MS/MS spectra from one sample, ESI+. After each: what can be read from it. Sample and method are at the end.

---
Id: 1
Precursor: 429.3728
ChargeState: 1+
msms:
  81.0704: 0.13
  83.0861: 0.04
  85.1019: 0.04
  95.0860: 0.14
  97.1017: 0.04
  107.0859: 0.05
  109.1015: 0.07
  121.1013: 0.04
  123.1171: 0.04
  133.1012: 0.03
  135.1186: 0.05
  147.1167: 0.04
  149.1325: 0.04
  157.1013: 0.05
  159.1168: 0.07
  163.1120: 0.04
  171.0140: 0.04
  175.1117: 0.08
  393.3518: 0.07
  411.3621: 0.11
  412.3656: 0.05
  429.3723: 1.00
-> Precursor loses H2O to 411.3621, 2 H2O to 393.3518. Main product ions: 411.3621 C29H47O+, 393.3518 C29H45+, 175.1117 C12H15O+, 109.1015 C8H13+, 95.0860 C7H11+, 81.0704 C6H9+. Tentatively CCC(CCC(C)C1CCC2C3C(=O)C=C4CC(O)CCC4(C)C3CCC12C)C(C)C or a related isomer (C29H48O2, [M+H]+). Class: Steroids and steroid derivatives. Confidence 0.50. Eluted at 6.3 min.
Candidates for C29H48O2 [M+H]+, with the chance of each: CCC(CCC(C)C1CCC2C3C(=O)C=C4CC(O)CCC4(C)C3CCC12C)C(C)C (24%); 6alpha-hydroxystigmast-4-en-3-one, CCC(CCC(C)C1CCC2C3CC(O)C4=CC(=O)CCC4(C)C3CCC12C)C(C)C (10%); CCC(CCC(C)C1CCC2C3C(C=O)=C4CC(O)CCC4(C)C3CCC12C)C(C)C (5%); none of these (61%)

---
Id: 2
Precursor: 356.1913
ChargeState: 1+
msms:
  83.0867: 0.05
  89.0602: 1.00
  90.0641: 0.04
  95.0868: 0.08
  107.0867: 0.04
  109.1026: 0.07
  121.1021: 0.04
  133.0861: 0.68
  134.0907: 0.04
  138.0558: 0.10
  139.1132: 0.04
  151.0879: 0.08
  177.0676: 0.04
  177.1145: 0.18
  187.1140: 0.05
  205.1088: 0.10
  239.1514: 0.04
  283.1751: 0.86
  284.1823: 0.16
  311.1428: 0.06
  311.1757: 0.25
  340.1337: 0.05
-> Best ion formula, uncertain: C14H30NO9+. The call may need more than this one scan. Confidence 0.72. Eluted at 6.3 min.
Candidates for C14H26O9 [M+NH4]+, with the chance of each: CCOC(=O)COCCOCCOCCOCCOCC(=O)O (24%); none of these (76%)

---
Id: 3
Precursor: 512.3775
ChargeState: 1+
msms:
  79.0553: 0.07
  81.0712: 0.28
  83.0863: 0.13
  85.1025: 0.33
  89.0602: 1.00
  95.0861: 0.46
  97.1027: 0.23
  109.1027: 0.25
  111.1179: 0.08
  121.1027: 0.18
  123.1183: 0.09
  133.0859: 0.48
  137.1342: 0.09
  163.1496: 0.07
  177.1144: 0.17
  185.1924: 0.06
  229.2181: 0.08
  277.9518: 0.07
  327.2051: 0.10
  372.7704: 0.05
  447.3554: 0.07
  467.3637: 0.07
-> Low-mass fragments fit 111.1179 C8H15+, 95.0861 C7H11+, 89.0602 C4H9O2+, 83.0863 C6H11+. Commonly read as 89.0602 (polyethylene glycol unit), though other structures fit. No confident formula. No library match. Eluted at 6.4 min.

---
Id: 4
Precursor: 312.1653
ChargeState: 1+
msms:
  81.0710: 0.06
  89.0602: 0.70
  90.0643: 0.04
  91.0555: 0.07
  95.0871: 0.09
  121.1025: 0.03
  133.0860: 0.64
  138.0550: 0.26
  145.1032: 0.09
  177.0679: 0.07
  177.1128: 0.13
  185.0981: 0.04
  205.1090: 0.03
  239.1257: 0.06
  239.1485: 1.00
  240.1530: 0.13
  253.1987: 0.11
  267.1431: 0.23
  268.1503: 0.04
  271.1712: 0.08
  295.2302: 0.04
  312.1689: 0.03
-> Candidate ion formulas, none certain: C12H26NO8+ (53% of fragment height). If right, neutral C12H22O8, [M+NH4]+. If C12H26NO8+: fragment formulas: 239.1485 C10H23O6+, 89.0602 C4H9O2+. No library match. Eluted at 6.4 min.

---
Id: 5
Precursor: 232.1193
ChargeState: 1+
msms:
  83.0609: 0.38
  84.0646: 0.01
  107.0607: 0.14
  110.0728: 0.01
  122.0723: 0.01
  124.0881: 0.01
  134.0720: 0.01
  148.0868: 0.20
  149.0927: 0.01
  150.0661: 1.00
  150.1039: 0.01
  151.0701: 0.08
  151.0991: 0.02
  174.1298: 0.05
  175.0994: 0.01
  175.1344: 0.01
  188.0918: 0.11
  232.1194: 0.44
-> Likely formula C11H13N5O ([M+H]+, ion C11H14N5O+). A better scan would help confirm this. Confidence 0.78. Eluted at 6.4 min.

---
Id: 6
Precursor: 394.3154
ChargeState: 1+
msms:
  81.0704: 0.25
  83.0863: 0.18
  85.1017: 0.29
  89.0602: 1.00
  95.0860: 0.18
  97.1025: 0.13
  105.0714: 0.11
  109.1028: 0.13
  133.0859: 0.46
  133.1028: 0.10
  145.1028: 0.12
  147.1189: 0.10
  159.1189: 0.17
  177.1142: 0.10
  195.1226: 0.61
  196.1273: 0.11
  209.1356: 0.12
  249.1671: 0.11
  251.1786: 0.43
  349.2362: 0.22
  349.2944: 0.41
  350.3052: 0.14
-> Precursor loses CH3NO to 349.2944. Likely formula C20H40O6 ([M+NH4]+, ion C20H44NO6+). A better scan would help confirm this. Confidence 0.71. Eluted at 6.5 min.

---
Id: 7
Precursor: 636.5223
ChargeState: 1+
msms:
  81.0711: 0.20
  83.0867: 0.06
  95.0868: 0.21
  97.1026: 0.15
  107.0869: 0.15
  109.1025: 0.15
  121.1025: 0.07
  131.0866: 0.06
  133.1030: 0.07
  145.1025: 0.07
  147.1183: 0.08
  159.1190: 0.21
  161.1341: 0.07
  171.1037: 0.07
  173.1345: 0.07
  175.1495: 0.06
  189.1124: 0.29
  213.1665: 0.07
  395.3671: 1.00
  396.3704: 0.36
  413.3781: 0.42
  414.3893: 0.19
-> Best ion formula, uncertain: C38H70NO6+. A better scan would help confirm this. Eluted at 6.5 min.

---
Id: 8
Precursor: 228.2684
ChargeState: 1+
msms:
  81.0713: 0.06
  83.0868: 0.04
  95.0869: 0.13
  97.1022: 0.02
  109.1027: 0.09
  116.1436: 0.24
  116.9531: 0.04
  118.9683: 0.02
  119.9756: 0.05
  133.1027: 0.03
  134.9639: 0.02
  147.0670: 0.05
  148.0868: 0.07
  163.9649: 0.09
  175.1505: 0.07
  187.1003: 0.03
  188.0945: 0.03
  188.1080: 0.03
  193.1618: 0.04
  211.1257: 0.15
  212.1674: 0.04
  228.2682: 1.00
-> Main product ions: 116.1436 C7H18N+, 97.1022 C7H13+. Best ion formula, uncertain: C15H34N+. Eluted at 6.5 min.

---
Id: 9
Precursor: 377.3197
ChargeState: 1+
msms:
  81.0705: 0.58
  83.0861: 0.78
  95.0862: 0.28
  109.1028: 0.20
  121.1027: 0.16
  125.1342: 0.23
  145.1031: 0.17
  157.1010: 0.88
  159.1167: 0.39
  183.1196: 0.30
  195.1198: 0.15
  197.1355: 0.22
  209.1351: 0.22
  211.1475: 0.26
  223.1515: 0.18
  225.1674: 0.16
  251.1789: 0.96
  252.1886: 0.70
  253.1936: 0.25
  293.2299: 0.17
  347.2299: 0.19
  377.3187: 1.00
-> Candidate ion formulas, none certain: C28H41+ (53% of fragment height). If C28H41+: main product ions: 251.1789 C19H23+, 157.1010 C12H13+. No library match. Eluted at 6.5 min.

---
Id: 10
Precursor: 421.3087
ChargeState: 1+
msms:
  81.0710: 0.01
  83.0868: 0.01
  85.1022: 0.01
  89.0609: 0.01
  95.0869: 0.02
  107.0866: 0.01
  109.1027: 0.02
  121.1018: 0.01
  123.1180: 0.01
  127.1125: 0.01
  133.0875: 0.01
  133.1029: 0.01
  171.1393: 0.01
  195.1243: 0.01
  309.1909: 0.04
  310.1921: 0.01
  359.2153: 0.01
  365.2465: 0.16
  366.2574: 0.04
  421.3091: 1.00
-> Precursor loses C4H8 to 365.2465. Candidate ion formulas, none certain: C29H41O2+ (43% of fragment height). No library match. Eluted at 6.5 min.

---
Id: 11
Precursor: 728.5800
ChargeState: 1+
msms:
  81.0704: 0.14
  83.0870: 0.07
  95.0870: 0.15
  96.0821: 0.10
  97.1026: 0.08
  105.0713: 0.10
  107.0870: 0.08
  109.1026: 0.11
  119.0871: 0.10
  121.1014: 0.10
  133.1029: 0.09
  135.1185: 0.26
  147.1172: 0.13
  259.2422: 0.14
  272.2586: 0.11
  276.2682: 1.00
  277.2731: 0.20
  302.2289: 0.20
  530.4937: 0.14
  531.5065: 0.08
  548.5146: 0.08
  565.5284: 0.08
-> Assigned ions: 530.4937 C35H64NO2+, 276.2682 C19H34N+, 259.2422 C19H31+, 81.0704 C6H9+. Best ion formula, uncertain: C45H78NO6+. Confidence 0.53. Eluted at 6.5 min.

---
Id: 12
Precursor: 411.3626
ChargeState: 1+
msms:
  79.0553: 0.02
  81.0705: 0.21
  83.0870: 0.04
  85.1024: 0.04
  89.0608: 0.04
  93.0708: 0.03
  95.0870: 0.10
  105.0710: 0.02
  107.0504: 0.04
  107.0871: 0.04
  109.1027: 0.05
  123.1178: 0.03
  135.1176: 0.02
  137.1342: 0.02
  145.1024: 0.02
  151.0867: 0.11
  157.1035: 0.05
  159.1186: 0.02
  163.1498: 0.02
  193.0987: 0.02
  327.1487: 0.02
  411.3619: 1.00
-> Best ion formula, uncertain: C29H47O+. Eluted at 6.5 min.

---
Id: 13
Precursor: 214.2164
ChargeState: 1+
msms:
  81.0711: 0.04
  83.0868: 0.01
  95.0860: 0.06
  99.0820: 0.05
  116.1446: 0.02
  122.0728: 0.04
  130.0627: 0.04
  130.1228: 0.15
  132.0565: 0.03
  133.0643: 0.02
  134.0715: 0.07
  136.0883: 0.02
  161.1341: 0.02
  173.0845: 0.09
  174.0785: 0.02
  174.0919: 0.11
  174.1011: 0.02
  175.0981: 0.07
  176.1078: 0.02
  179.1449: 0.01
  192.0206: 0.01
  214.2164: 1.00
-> Peaks explained: 130.1228 C7H16NO+, 116.1446 C7H18N+, 95.0860 C7H11+. Likely formula C13H27NO ([M+H]+, ion C13H28NO+). Eluted at 6.5 min.

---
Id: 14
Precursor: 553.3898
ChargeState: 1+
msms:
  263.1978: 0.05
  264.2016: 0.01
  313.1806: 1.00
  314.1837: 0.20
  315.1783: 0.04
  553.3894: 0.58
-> Main product ions: 313.1806 C15H30NaO3S+, 263.1978 C15H28NaO2+. Likely formula C30H58O5S ([M+Na]+, ion C30H58NaO5S+). Confidence 0.71. Eluted at 6.5 min.
Candidates for C30H58O5S [M+Na]+, with the chance of each: Didodecyl 3,3'-sulphinylbispropionate, CCCCCCCCCCCCOC(=O)CC[S+]([O-])CCC(=O)OCCCCCCCCCCCC (37%); none of these (63%)

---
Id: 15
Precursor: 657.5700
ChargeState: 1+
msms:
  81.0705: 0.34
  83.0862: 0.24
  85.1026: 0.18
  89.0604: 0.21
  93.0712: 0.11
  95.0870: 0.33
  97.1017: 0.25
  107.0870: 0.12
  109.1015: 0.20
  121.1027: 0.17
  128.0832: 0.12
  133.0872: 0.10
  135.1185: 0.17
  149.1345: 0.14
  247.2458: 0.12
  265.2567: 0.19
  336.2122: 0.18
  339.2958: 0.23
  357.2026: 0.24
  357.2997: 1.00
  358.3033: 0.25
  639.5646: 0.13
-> Low-mass fragments fit 109.1015 C8H13+, 97.1017 C7H13+, 89.0604 C4H9O2+, 83.0862 C6H11+, 81.0705 C6H9+. Commonly read as 89.0604 (polyethylene glycol unit), though other structures fit. No confident formula. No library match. Eluted at 6.5 min.

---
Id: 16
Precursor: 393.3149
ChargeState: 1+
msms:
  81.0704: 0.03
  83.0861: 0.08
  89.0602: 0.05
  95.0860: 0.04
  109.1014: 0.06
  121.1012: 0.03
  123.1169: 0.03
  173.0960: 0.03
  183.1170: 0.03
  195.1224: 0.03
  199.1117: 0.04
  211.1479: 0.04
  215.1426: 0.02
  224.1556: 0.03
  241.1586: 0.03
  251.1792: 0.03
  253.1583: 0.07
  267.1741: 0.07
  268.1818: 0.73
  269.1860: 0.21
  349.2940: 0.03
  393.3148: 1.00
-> Main product ions: 267.1741 C19H23O+, 83.0861 C6H11+. Tentatively Ergosta-4,6,8(14),22-tetraen-3-one, CC(C)C(C)C=CC(C)C1CCC2=C3C=CC4=CC(=O)CCC4(C)C3CCC21C (C28H40O, [M+H]+). Confidence 0.52. Eluted at 6.5 min.
Candidates for C28H40O [M+H]+, with the chance of each: Ergosta-4,6,8(14),22-tetraen-3-one, CC(C)C(C)C=CC(C)C1CCC2=C3C=CC4=CC(=O)CCC4(C)C3CCC21C (52%); none of these (48%)

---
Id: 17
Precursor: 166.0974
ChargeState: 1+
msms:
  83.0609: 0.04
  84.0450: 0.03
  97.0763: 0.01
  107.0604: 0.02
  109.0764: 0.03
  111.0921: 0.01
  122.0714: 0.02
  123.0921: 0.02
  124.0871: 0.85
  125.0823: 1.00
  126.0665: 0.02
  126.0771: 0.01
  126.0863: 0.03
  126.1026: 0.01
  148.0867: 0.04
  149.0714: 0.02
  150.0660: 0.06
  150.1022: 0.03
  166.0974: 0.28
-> Precursor loses C2H2O to 124.0871. Fragment formulas: 150.0660 C7H8N3O+, 124.0871 C6H10N3+. Likely formula C8H11N3O ([M+H]+, ion C8H12N3O+). Eluted at 6.5 min.

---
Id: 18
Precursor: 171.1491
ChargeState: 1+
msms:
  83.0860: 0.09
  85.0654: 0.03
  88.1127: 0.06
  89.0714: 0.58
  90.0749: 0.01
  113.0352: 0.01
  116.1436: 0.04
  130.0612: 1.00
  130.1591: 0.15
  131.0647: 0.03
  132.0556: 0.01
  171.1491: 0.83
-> Fragment formulas: 116.1436 C7H18N+, 89.0714 C3H9N2O+, 88.1127 C5H14N+, 83.0860 C6H11+. Best ion formula, uncertain: C9H19N2O+. Eluted at 6.6 min.

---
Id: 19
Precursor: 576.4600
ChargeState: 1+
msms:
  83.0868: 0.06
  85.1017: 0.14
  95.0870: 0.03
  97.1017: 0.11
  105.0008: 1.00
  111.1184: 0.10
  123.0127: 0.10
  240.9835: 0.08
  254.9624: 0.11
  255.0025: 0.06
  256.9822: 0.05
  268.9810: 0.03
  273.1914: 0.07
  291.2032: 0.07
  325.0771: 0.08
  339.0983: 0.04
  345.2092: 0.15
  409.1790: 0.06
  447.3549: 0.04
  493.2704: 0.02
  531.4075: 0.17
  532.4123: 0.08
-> Low-mass fragments fit 97.1017 C7H13+, 85.1017 C6H13+. No confident formula. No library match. Eluted at 6.6 min.

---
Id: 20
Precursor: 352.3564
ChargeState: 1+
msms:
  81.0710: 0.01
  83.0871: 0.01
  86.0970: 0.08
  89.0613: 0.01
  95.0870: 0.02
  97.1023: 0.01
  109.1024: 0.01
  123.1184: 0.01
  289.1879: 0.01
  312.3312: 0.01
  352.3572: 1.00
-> Best ion formula, uncertain: C23H46NO+. A better scan would help confirm this. Confidence 0.84. Eluted at 6.6 min.

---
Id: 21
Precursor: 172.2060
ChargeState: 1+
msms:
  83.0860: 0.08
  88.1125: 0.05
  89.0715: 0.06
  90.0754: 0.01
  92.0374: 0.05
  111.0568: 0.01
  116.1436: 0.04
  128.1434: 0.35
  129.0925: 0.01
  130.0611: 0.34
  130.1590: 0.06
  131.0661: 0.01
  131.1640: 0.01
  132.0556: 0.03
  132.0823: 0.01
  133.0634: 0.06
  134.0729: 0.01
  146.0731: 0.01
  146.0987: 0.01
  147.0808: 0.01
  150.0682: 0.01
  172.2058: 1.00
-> Precursor loses C3H6 to 130.1590, C4H8 to 116.1436. Best ion formula, uncertain: C11H26N+. The call may need more than this one scan. Confidence 0.84. Eluted at 6.6 min.

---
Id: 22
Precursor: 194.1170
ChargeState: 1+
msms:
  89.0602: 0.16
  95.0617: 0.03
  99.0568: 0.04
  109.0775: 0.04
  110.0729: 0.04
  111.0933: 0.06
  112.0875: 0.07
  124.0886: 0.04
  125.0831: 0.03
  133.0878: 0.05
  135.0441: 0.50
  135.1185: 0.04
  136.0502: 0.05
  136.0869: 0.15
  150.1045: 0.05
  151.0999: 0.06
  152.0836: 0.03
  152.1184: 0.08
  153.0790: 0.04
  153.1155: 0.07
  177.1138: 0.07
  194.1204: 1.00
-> Precursor loses C3H9N to 135.0441. Low-mass fragments fit 152.1184 C8H14N3+, 136.0869 C7H10N3+, 89.0602 C4H9O2+. Commonly read as 89.0602 (polyethylene glycol unit), though other structures fit. Candidate ion formulas, none certain: C11H16NO2+ (50% of fragment height). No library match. Eluted at 6.7 min.

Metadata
Study organism: Homo sapiens
MS platform: Q Exactive
Preparation in this study: Soil swab extracts analysed by LC-MS/MS on a Q Exactive; injection blanks and an extraction blank included.
Sample metadata: time: 8 days since placement; material: soil beneath corpse left hip; health: post rupture; setting: pine forest; treatment: corpse decomposition
Data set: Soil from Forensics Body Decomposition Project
Tags: Corpse, Swab, Decomposition
